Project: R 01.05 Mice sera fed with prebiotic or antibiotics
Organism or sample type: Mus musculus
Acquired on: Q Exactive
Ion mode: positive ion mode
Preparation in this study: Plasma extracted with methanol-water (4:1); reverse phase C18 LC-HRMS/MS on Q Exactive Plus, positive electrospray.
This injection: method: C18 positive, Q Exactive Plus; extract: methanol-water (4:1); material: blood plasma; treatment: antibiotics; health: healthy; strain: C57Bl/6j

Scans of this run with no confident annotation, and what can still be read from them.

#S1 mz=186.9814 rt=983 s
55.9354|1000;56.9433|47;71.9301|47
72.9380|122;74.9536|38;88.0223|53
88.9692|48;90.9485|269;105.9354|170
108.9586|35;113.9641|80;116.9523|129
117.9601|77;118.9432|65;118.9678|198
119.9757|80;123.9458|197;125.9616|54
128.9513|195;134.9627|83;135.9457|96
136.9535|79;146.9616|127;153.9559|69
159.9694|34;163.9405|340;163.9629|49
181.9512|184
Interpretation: Reads as inorganic or metal-containing ion.

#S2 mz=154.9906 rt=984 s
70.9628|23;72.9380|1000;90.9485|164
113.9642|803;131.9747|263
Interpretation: Reads as inorganic or metal-containing ion.

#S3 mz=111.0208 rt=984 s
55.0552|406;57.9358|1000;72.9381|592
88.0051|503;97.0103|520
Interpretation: Ion formula probably C2H8O3P+. A better scan would help confirm this. Some main peaks are unassigned, so the spectrum may be mixed.

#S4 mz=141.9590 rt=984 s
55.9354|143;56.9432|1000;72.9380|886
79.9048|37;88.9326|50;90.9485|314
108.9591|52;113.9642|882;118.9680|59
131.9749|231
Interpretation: Reads as inorganic or metal-containing ion.

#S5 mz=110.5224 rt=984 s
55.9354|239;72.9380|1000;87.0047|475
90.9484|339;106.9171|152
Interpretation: Reads as inorganic or metal-containing ion.

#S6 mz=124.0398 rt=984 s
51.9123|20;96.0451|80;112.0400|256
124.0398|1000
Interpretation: C6H6NO2+; most likely C6H5NO2 as [M+H]+. No structure assigned. A better scan would help confirm this.
Candidates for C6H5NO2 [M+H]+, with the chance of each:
  0.09 4H-pyrano[3,2-d][1,2]oxazole, C1=COc2oncc2C1
  0.06 4-oxo-3H-pyridine-2-carbaldehyde, O=CC1=NC=CC(=O)C1
  0.05 1-oxidoazepin-1-ium-4-one, O=c1ccc[n+]([O-])cc1
  0.04 Picolinic acid, O=C(O)c1ccccn1
  0.76 not listed
Peaks:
  124.0398 C6H6NO2+ precursor
  96.0451 C5H6NO+ (loss of CO)

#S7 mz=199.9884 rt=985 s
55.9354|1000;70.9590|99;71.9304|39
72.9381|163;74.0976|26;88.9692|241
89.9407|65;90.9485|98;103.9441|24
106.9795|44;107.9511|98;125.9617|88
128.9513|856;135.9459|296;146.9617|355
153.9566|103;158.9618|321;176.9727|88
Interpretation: Reads as inorganic or metal-containing ion.

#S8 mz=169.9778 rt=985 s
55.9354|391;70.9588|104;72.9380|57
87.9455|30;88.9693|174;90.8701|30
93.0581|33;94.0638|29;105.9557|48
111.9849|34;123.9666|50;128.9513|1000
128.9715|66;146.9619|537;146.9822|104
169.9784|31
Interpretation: Reads as inorganic or metal-containing ion.

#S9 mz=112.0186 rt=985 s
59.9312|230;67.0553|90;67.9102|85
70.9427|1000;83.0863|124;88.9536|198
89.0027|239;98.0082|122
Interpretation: Reads as inorganic or metal-containing ion. A better scan would help confirm this.

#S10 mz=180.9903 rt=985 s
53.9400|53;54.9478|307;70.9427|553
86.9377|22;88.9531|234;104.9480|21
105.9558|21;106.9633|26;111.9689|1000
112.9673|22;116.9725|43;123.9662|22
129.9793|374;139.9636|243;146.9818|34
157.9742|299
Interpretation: Reads as inorganic or metal-containing ion.

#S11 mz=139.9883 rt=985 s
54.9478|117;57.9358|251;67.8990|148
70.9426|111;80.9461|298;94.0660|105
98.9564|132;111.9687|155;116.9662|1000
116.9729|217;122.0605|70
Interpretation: Reads as inorganic or metal-containing ion.

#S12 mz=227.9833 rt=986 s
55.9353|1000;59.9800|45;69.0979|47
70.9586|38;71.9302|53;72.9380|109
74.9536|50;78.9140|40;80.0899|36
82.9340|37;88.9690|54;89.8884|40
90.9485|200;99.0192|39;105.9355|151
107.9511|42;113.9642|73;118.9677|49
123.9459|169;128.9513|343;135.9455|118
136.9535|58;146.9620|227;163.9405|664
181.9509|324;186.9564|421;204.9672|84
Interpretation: Reads as inorganic or metal-containing ion.

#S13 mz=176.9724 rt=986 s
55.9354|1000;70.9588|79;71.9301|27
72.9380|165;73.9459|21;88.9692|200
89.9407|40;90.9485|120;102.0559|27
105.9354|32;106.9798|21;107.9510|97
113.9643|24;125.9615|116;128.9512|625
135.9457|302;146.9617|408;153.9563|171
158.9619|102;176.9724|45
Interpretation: Reads as inorganic or metal-containing ion.

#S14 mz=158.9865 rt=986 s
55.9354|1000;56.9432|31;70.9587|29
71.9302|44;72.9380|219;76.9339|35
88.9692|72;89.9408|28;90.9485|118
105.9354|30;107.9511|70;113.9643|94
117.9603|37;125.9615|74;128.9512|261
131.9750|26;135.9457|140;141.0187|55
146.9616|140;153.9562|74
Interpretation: Reads as inorganic or metal-containing ion.

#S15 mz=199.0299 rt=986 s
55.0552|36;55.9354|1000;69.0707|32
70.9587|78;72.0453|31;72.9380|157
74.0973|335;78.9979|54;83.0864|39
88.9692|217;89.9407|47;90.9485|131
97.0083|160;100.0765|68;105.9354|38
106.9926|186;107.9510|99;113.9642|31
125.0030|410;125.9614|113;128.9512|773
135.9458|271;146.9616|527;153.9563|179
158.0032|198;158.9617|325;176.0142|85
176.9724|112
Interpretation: Reads as inorganic or metal-containing ion.

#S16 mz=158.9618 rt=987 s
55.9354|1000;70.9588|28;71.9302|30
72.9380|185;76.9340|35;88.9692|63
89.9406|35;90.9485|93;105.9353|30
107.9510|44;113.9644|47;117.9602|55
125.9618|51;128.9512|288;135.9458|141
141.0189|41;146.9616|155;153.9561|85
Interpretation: Reads as inorganic or metal-containing ion.

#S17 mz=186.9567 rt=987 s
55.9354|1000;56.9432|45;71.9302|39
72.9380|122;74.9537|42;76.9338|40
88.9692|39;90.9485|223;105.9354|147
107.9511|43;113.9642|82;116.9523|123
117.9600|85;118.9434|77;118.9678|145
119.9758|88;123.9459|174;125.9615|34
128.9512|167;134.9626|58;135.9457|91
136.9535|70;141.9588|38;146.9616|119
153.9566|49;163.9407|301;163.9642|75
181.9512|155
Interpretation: Reads as inorganic or metal-containing ion.

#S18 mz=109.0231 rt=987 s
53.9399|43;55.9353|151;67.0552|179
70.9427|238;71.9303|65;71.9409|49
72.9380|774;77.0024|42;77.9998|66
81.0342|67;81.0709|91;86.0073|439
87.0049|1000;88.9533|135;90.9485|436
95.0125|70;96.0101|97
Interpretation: No annotation.

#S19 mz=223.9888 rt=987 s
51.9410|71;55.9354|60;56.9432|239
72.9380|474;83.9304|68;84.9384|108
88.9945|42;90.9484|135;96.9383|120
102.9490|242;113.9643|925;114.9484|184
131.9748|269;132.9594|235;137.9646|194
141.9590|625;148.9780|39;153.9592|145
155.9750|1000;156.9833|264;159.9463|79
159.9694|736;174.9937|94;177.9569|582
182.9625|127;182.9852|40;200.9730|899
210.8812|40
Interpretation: Reads as inorganic or metal-containing ion.
